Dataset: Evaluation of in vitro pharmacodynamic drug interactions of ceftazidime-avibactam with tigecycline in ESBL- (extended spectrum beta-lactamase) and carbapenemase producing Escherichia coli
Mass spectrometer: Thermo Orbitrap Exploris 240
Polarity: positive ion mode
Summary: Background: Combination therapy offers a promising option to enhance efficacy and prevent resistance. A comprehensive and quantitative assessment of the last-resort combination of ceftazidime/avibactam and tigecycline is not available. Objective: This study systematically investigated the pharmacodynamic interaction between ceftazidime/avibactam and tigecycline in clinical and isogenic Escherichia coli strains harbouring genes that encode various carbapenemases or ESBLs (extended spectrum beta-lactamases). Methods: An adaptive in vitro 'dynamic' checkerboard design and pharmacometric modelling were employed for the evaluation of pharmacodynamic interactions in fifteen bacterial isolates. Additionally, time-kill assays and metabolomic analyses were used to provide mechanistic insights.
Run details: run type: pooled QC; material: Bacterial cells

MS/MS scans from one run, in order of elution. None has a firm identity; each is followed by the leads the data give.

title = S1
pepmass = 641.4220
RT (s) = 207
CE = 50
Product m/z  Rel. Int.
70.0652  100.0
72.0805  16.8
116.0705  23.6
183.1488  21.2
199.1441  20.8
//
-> By mass alone: 116.0705 C5H10NO2+, 72.0805 C4H10N+, 70.0652 C4H8N+. Candidate ion formulas, none certain: C30H61N2O12+ (100% of fragment height). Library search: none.

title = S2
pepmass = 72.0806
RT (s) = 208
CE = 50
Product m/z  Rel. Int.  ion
55.0542  100.0  C4H7+
57.0572  13.2
72.0807  94.7  C4H10N+ precursor
//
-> Ion formula C4H10N+; adduct and structure open. Possibly formed in the source. Confidence 1.00.

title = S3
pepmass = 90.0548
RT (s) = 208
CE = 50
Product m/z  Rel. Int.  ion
44.0494  100.0  C2H6N+
//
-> Likely formula C3H7NO2 ([M+H]+, ion C3H8NO2+). A better scan would help confirm this. Confidence 0.78.
Ranked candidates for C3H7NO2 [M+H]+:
  Sarcosine, CNCC(=O)O: 33%
  none of these: 67%

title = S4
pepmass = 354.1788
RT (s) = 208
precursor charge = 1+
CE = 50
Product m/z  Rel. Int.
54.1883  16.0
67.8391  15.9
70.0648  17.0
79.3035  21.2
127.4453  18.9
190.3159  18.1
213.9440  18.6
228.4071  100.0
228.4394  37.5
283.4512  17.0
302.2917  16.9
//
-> Ion formula C15H29KN3O4+; adduct and structure open. This ion alone may not settle the call. Much of the strong signal is not assigned to this ion.

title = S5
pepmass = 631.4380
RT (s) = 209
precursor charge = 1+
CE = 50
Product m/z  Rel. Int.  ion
72.0807  100.0  C4H10N+
171.1492  32.0  C9H19N2O+
199.1440  19.0  C10H19N2O2+
217.1550  5.6  C10H21N2O3+
//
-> Best ion formula, uncertain: C30H59N6O8+. Likely class: Polypeptides. Confidence 0.88.
Ranked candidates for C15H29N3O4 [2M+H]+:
  CC(C)C(N)C(=O)NC(C(=O)NC(C(=O)O)C(C)C)C(C)C: 30%
  none of these: 70%

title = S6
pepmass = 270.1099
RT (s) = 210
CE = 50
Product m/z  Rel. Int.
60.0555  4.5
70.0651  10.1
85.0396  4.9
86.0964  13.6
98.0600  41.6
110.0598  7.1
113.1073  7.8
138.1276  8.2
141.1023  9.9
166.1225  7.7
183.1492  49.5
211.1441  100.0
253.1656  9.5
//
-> Ion formula C11H17N4O2S+; adduct and structure open. What was isolated is the M+1 isotope of that ion. The spectrum may be mixed.

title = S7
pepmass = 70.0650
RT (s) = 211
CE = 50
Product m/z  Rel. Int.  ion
43.0541  0.9  C3H7+
68.0493  0.7
70.0650  100.0  C4H8N+ precursor
//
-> Ion formula C4H8N+; adduct and structure open. Possibly formed in the source. Confidence 0.99.

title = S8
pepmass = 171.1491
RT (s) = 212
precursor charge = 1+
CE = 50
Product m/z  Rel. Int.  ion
55.0541  15.9  C4H7+
72.0807  100.0  C4H10N+
//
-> Likely formula C9H18N2O ([M+H]+, ion C9H19N2O+). Confidence 0.79.
Ranked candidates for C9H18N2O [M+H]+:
  CC(C)C(N)C(=O)N1CCCC1: 37%
  none of these: 63%
